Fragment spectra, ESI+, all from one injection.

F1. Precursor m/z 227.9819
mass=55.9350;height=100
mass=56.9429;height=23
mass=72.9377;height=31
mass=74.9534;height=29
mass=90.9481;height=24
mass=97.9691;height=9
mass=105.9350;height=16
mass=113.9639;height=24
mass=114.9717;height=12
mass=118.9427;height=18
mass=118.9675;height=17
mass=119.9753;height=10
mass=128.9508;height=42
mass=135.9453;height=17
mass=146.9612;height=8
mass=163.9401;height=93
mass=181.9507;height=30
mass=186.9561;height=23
Likely inorganic or metal-containing ion. tR 21.9 min.

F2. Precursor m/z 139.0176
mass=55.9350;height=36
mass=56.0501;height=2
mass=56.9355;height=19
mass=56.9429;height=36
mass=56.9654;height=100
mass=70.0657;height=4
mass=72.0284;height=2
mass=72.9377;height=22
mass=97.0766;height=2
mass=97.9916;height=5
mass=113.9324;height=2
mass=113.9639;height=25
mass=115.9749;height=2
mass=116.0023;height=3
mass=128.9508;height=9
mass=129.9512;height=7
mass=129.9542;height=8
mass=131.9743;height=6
Likely inorganic or metal-containing ion. tR 22.0 min.

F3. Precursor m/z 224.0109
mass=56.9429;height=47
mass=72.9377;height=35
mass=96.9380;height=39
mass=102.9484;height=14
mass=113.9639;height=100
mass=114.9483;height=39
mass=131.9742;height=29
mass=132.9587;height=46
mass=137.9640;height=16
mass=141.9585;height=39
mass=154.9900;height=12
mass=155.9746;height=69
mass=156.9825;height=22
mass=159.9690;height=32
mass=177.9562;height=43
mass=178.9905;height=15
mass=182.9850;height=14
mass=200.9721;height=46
Likely inorganic or metal-containing ion. tR 22.0 min.

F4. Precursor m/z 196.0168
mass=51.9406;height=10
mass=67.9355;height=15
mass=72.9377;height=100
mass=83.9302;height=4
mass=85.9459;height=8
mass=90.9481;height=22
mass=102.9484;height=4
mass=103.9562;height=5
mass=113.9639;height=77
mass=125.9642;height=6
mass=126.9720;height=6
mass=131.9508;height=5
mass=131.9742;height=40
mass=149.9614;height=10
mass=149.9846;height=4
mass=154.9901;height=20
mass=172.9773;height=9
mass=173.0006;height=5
Likely inorganic or metal-containing ion. tR 22.0 min.

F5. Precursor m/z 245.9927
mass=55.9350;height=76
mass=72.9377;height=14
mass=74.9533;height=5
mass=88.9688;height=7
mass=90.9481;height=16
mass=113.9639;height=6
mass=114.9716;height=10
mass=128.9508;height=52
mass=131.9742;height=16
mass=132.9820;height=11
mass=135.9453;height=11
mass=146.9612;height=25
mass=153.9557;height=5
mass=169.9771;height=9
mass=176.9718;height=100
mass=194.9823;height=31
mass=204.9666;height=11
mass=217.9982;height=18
Likely inorganic or metal-containing ion. tR 22.0 min.

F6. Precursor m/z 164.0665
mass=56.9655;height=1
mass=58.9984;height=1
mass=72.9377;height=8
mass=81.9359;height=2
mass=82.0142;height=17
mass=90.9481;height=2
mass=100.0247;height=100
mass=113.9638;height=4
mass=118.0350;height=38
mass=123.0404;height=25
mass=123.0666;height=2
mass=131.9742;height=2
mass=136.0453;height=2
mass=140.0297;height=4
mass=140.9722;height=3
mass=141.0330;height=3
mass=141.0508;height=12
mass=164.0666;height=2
Likely magnesium adduct ion: MgC6H10N3O+. tR 21.9 min.

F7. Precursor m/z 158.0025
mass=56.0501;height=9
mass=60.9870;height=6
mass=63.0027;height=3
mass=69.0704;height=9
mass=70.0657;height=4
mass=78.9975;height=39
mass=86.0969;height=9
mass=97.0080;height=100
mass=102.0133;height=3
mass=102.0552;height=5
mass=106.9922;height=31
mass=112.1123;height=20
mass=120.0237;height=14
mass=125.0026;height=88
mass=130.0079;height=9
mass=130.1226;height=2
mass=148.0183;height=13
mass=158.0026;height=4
Not annotated. tR 21.9 min.

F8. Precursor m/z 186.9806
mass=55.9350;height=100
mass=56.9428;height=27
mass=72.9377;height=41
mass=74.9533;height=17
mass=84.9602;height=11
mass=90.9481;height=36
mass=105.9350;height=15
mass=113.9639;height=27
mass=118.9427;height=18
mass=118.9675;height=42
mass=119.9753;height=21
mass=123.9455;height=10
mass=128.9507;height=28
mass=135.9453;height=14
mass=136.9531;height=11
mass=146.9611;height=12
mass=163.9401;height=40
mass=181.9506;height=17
Likely inorganic or metal-containing ion. tR 21.9 min.

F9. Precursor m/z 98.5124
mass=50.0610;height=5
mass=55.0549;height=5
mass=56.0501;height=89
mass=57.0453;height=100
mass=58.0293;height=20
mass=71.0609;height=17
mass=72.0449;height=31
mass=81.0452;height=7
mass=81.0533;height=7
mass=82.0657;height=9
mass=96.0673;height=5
Not annotated. tR 21.9 min.

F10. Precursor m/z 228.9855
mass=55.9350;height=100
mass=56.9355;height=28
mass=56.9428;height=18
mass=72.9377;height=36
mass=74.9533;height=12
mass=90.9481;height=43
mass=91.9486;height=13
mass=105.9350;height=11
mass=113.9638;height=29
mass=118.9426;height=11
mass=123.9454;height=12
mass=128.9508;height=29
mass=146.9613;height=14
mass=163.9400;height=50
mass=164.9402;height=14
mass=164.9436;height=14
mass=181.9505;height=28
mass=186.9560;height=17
Likely inorganic or metal-containing ion. tR 22.0 min.

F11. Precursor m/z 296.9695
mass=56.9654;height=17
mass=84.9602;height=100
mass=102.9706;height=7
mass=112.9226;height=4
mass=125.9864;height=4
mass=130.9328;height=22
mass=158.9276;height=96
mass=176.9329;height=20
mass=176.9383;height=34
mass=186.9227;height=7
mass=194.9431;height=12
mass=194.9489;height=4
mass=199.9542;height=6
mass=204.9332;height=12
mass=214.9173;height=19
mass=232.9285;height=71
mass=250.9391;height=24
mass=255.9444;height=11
Likely inorganic or metal-containing ion. tR 21.9 min.

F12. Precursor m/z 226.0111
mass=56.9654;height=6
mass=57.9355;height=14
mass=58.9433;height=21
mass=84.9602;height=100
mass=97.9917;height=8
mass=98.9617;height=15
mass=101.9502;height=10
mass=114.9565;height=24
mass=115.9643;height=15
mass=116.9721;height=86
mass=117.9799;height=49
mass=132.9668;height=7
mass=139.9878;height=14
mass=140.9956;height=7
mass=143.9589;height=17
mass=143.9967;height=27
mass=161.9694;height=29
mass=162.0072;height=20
Likely inorganic or metal-containing ion. tR 21.9 min.

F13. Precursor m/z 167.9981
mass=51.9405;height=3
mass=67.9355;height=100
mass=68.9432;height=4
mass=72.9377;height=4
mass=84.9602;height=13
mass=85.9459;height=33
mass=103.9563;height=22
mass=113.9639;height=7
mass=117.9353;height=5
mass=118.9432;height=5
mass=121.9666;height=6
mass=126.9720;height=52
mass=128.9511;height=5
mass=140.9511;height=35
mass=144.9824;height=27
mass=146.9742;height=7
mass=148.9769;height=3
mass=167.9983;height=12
Likely inorganic or metal-containing ion. tR 21.9 min.

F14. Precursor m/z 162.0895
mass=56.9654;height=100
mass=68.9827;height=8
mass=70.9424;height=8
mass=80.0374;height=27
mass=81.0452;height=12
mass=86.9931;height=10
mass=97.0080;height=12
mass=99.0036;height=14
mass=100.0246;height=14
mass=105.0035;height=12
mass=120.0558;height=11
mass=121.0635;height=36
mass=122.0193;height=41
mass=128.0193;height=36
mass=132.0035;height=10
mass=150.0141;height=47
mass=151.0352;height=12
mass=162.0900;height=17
Small ions: 120.0558 C6H6N3+. tR 21.9 min.

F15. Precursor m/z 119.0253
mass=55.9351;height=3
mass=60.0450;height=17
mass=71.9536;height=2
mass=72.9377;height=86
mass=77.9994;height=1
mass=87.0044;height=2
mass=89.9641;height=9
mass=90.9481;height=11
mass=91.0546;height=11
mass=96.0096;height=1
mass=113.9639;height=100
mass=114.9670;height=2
Likely inorganic or metal-containing ion. tR 21.9 min.

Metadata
Organism or sample type: Arabidopsis thaliana
Mass spectrometer: Q Exactive
Study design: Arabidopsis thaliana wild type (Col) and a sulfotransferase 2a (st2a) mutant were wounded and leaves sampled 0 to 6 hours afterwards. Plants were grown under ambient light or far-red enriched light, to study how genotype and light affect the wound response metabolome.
Time: 0 h after wounding
Setting: ambient light
Extract: methanol-water (1:1)
Genotype: wild type (Col)
Material: leaves
Method: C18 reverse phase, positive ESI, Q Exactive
Treatment: wounding
Data set: Athaliana WT mutant 0-6h positive mode
